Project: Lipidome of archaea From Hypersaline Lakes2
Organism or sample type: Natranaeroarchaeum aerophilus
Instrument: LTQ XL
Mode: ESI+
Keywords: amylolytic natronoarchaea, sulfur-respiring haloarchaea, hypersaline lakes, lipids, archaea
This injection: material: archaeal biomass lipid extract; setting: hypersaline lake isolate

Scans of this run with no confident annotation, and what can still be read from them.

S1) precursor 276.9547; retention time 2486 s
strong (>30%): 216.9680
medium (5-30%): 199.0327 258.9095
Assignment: Reads as inorganic or metal-containing ion. (p = 0.65)

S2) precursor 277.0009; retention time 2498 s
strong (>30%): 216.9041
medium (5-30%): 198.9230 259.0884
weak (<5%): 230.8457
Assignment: Reads as inorganic or metal-containing ion. (p = 0.65)

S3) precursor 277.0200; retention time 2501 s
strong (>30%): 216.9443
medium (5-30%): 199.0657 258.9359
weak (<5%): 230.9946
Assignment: Reads as inorganic or metal-containing ion. (p = 0.65)

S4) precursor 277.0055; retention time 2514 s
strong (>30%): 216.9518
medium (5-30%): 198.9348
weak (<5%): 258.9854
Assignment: Reads as inorganic or metal-containing ion. (p = 0.65)

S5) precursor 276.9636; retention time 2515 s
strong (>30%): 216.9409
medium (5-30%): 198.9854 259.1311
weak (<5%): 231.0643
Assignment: Reads as inorganic or metal-containing ion. (p = 0.65)

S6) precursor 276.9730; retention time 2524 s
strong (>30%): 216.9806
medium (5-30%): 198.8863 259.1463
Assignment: Reads as inorganic or metal-containing ion. (p = 0.65)

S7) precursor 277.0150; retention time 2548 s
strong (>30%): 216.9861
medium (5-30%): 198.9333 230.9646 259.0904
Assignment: Reads as inorganic or metal-containing ion. (p = 0.65)

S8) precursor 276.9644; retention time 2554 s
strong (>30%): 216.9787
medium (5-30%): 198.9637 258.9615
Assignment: Reads as inorganic or metal-containing ion. (p = 0.65)

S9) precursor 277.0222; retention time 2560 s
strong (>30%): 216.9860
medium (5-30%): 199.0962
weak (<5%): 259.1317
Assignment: Reads as inorganic or metal-containing ion. (p = 0.65)

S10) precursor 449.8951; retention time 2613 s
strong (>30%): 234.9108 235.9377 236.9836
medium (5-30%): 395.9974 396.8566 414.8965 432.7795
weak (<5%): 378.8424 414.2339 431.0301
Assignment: Reads as inorganic or metal-containing ion. (p = 0.65)

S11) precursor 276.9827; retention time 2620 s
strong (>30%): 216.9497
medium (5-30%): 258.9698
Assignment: Reads as inorganic or metal-containing ion. (p = 0.65)

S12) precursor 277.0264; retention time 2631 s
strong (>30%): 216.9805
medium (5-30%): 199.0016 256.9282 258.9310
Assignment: Reads as inorganic or metal-containing ion. (p = 0.65)

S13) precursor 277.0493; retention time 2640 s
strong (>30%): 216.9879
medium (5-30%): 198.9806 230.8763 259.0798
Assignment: Reads as inorganic or metal-containing ion. (p = 0.65)

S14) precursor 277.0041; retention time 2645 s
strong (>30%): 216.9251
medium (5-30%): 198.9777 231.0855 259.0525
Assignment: Reads as inorganic or metal-containing ion. (p = 0.65)

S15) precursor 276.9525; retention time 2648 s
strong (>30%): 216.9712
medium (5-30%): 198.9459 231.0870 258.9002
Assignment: Reads as inorganic or metal-containing ion. (p = 0.65)

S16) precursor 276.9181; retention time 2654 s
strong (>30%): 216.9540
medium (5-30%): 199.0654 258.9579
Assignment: Reads as inorganic or metal-containing ion. (p = 0.65)

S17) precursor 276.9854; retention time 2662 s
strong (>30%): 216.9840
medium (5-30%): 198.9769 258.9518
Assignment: Reads as inorganic or metal-containing ion. (p = 0.65)

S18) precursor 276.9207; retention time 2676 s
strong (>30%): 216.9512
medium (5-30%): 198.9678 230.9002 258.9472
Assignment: Reads as inorganic or metal-containing ion. (p = 0.65)

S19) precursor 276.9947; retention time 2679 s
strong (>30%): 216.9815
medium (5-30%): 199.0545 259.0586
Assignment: Reads as inorganic or metal-containing ion. (p = 0.65)
